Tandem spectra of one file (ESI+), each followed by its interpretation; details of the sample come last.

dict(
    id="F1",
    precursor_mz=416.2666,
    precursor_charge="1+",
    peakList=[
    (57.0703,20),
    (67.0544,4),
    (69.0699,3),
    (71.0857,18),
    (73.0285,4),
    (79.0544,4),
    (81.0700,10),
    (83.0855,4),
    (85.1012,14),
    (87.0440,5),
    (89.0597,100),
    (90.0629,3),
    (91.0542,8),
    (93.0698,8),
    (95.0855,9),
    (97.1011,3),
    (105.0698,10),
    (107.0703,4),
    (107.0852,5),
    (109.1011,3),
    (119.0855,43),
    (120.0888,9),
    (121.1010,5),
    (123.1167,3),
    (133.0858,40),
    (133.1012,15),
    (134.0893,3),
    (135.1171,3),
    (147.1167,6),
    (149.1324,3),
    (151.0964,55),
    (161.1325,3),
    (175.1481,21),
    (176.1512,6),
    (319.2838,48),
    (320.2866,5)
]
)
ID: Likely 2-[2-(2-dodecoxyethoxy)ethoxy]ethyl hydrogen sulfate, CCCCCCCCCCCCOCCOCCOCCOS(=O)(=O)O or a close isomer (C18H38O7S, [M+NH4]+). Confidence 0.71. It comes off at 339 s.
Assigned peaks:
- 319.2838 C18H39O4+
- 175.1481 C13H19+
- 151.0964 C6H15O4+
- 147.1167 C11H15+
- 121.1010 C9H13+
- 119.0855 C9H11+
- 107.0852 C8H11+
- 107.0703 C4H11O3+
- 105.0698 C8H9+
- 95.0855 C7H11+
- 93.0698 C7H9+
- 91.0542 C7H7+
- 89.0597 C4H9O2+
- 87.0440 C4H7O2+
- 85.1012 C6H13+
- 81.0700 C6H9+
- 71.0857 C5H11+
- 57.0703 C4H9+
Candidates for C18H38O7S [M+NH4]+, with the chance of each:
- 2-[2-(2-dodecoxyethoxy)ethoxy]ethyl hydrogen sulfate, CCCCCCCCCCCCOCCOCCOCCOS(=O)(=O)O 0.71
- none of these 0.29

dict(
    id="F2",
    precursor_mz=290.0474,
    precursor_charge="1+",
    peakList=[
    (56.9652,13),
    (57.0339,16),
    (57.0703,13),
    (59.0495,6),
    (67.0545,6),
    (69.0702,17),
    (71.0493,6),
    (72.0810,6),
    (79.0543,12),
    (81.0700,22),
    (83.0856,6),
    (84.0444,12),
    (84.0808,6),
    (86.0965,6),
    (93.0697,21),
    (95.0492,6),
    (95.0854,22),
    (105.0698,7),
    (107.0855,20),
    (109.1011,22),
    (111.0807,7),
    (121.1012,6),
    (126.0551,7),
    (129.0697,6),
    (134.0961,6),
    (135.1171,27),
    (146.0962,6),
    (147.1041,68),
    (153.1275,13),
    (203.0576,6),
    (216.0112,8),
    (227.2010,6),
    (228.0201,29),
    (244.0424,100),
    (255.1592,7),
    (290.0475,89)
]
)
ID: Losses from the precursor: CH2O2 to 244.0424. Low-mass fragments fit 129.0697 C10H9+, 126.0551 C6H8NO2+, 105.0698 C8H9+, 95.0492 C6H7O+, 93.0697 C7H9+, 86.0965 C5H12N+, 84.0808 C5H10N+, 84.0444 C4H6NO+, 83.0856 C6H11+, 81.0700 C6H9+, 79.0543 C6H7+, 72.0810 C4H10N+, 71.0493 C4H7O+, 69.0702 C5H9+, 67.0545 C5H7+, 59.0495 C3H7O+, 57.0703 C4H9+, 57.0339 C3H5O+. It comes off at 256 s.

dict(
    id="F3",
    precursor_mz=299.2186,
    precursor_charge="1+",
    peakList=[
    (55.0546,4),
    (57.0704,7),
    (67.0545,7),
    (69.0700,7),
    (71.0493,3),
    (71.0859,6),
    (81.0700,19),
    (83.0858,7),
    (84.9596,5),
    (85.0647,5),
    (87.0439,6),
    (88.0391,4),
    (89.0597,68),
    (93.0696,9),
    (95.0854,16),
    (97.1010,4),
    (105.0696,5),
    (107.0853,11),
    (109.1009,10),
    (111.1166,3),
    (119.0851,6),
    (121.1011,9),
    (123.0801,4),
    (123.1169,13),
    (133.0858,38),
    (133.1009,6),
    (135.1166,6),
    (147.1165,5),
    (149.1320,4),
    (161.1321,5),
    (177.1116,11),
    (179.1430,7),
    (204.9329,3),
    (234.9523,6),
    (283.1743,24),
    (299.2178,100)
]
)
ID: Low-mass fragments fit 97.1010 C7H13+, 95.0854 C7H11+, 93.0696 C7H9+, 89.0597 C4H9O2+, 88.0391 C3H6NO2+, 87.0439 C4H7O2+, 83.0858 C6H11+, 81.0700 C6H9+, 71.0859 C5H11+, 69.0700 C5H9+, 67.0545 C5H7+, 57.0704 C4H9+, 55.0546 C4H7+. It comes off at 262 s.

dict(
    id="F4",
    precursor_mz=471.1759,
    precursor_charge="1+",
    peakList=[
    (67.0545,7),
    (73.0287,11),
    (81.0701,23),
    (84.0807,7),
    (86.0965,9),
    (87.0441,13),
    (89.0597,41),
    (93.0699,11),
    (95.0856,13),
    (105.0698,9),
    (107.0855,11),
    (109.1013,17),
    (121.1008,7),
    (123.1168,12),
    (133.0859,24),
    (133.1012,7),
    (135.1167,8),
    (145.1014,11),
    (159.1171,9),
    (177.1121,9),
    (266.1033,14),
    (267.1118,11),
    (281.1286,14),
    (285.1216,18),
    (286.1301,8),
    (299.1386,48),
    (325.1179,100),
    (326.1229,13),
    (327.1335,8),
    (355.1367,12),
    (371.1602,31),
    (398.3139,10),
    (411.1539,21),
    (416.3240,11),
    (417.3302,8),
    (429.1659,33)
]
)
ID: Best ion formula, uncertain: C24H27N2O8+. Confidence 0.53. It comes off at 273 s.
Assigned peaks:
- 429.1659 C22H25N2O7+
- 411.1539 C22H23N2O6+
- 371.1602 C20H23N2O5+
- 355.1367 C17H23O8+
- 327.1335 C18H19N2O4+
- 325.1179 C18H17N2O4+
- 299.1386 C17H19N2O3+
- 285.1216 C16H17N2O3+
- 281.1286 C17H17N2O2+
- 267.1118 C16H15N2O2+
- 266.1033 C13H16NO5+
- 177.1121 C8H17O4+
- 159.1171 C12H15+
- 145.1014 C11H13+
- 135.1167 C10H15+
- 123.1168 C9H15+
- 121.1008 C9H13+
- 109.1013 C8H13+
- 107.0855 C8H11+
- 105.0698 C8H9+
- 95.0856 C7H11+
- 93.0699 C7H9+
- 89.0597 C4H9O2+
- 87.0441 C4H7O2+
- 86.0965 C5H12N+
- 84.0807 C5H10N+
- 81.0701 C6H9+
- 73.0287 C3H5O2+
- 67.0545 C5H7+

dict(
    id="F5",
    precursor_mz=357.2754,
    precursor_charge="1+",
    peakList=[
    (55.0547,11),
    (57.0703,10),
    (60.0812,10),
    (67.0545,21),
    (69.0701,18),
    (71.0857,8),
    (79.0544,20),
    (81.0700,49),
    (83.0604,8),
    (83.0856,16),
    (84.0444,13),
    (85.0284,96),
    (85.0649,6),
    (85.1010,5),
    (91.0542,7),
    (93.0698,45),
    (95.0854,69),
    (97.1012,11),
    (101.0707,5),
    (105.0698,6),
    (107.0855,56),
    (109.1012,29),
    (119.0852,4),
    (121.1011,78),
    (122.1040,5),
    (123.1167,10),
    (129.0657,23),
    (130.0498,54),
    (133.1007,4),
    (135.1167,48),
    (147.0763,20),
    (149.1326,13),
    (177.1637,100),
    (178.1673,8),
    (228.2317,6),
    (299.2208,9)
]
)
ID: [M+H]+ of C19H36N2O4; a weak lead is Gln-C14:0, CCCCCCCCCCCCCC(=O)NC(CCC(N)=O)C(=O)O or something close to it. A better scan would help confirm this. Confidence 0.56. It comes off at 356 s.
Assigned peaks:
- 299.2208 C17H31O4+
- 228.2317 C14H30NO+
- 177.1637 C13H21+
- 149.1326 C11H17+
- 147.0763 C5H11N2O3+
- 135.1167 C10H15+
- 130.0498 C5H8NO3+
- 129.0657 C5H9N2O2+
- 123.1167 C9H15+
- 121.1011 C9H13+
- 119.0852 C9H11+
- 109.1012 C8H13+
- 107.0855 C8H11+
- 105.0698 C8H9+
- 101.0707 C4H9N2O+
- 97.1012 C7H13+
- 95.0854 C7H11+
- 93.0698 C7H9+
- 91.0542 C7H7+
- 85.1010 C6H13+
- 85.0649 C5H9O+
- 85.0284 C4H5O2+
- 84.0444 C4H6NO+
- 83.0856 C6H11+
- 83.0604 C4H7N2+
- 81.0700 C6H9+
- 79.0544 C6H7+
- 71.0857 C5H11+
- 69.0701 C5H9+
- 67.0545 C5H7+
- 60.0812 C3H10N+
- 57.0703 C4H9+
- 55.0547 C4H7+
Candidates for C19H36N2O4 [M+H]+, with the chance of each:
- Gln-C14:0, CCCCCCCCCCCCCC(=O)NC(CCC(N)=O)C(=O)O 0.56
- 5-amino-5-oxo-4-(tetradecanoylamino)pentanoic acid, CCCCCCCCCCCCCC(=O)NC(CCC(=O)O)C(N)=O 0.03
- none of these 0.41

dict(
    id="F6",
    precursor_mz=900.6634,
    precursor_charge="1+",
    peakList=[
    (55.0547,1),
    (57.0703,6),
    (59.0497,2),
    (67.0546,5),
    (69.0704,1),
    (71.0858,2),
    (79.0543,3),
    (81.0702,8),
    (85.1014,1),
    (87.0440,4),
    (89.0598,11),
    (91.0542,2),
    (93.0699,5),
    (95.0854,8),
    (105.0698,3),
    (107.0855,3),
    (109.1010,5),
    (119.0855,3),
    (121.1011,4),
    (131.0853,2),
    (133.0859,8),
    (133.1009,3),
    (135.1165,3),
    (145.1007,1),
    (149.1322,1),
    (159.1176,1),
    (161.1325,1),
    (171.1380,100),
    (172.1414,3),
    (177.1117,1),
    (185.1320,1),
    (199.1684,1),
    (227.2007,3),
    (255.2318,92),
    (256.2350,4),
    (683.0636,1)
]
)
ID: C46H94NO15+; most likely C46H90O15 as [M+NH4]+. No structure assigned. Confidence 0.89. It comes off at 532 s.
Assigned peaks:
- 255.2318 C16H31O2+
- 171.1380 C10H19O2+
- 121.1011 C9H13+
- 109.1010 C8H13+
- 95.0854 C7H11+
- 93.0699 C7H9+
- 89.0598 C4H9O2+
- 87.0440 C4H7O2+
- 81.0702 C6H9+
- 67.0546 C5H7+
- 57.0703 C4H9+
Candidates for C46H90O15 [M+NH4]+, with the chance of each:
- CCCCCCCCCCCCCC(=O)OCCOCCOCCOCCOCCOCCOCCOCCOCCOCCOCCOCCOC(=O)CCCCCCC (in silico) 0.22
- none of these 0.78

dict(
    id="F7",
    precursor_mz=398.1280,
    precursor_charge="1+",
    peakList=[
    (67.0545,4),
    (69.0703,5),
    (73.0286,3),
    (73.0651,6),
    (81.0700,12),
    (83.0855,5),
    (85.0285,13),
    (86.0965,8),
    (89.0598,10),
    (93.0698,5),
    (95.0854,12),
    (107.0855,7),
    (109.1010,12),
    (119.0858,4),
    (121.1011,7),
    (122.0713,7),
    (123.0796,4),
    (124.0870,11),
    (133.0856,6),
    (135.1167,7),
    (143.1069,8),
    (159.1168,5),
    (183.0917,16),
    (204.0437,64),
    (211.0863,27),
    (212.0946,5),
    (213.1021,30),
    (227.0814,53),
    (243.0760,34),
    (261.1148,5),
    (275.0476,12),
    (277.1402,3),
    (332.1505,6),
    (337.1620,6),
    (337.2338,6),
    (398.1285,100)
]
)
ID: C19H20N5O3S+; most likely C19H19N5O3S as [M+H]+. No structure assigned. Confidence 0.82. It comes off at 262 s.
Assigned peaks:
- 398.1285 C19H20N5O3S+ (precursor)
- 332.1505 C19H18N5O+
- 275.0476 C13H11N2O3S+
- 243.0760 C13H11N2O3+
- 227.0814 C13H11N2O2+
- 159.1168 C12H15+
- 135.1167 C10H15+
- 124.0870 C6H10N3+
- 123.0796 C8H11O+
- 122.0713 C6H8N3+
- 121.1011 C9H13+
- 119.0858 C9H11+
- 109.1010 C8H13+
- 107.0855 C8H11+
- 95.0854 C7H11+
- 93.0698 C7H9+
- 86.0965 C5H12N+
- 85.0285 C4H5O2+
- 83.0855 C6H11+
- 81.0700 C6H9+
- 73.0651 C4H9O+
- 73.0286 C3H5O2+
- 69.0703 C5H9+
- 67.0545 C5H7+
Candidates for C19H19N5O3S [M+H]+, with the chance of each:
- Cc1cc(C)nc(NS(=O)(=O)c2ccc(NC(=O)Nc3ccccc3)cc2)n1 0.49
- none of these 0.51

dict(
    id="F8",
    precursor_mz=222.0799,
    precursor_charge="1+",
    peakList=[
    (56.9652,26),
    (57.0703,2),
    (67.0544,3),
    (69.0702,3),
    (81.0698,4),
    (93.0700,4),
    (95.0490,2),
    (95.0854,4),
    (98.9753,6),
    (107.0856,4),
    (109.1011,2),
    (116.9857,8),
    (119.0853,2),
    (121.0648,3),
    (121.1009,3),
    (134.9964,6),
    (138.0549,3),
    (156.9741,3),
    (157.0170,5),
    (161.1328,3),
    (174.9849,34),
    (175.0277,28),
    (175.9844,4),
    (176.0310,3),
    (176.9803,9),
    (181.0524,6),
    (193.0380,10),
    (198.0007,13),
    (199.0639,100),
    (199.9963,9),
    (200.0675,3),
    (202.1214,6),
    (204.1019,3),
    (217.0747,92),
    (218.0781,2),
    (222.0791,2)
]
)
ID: Reads as calcium adduct ion (CaC10H16NO2+). Confidence 0.53. It comes off at 328 s.

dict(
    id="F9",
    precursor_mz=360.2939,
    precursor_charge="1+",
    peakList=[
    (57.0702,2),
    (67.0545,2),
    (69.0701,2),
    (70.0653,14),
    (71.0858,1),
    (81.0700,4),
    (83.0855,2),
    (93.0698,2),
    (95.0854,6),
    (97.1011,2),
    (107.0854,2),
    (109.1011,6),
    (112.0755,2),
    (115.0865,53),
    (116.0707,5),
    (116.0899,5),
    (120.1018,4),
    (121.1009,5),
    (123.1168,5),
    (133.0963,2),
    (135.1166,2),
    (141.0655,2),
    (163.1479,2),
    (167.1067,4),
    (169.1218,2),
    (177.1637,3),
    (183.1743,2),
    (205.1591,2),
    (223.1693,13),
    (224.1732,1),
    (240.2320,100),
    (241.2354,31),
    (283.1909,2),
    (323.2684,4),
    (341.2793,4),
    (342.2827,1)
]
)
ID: Low-mass fragments fit 116.0707 C5H10NO2+, 115.0865 C5H11N2O+, 109.1011 C8H13+, 95.0854 C7H11+, 70.0653 C4H8N+. It comes off at 324 s.

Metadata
Species: Homo sapiens
Instrument: Q Exactive
Study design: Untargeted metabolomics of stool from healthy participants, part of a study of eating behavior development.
Sample: material: stool; extract: ethanol-water (9:1); clinical group: healthy; method: C18 RP-UHPLC, Q Exactive, positive mode
Data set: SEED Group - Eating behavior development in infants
Tags: Metabolomics
Accession: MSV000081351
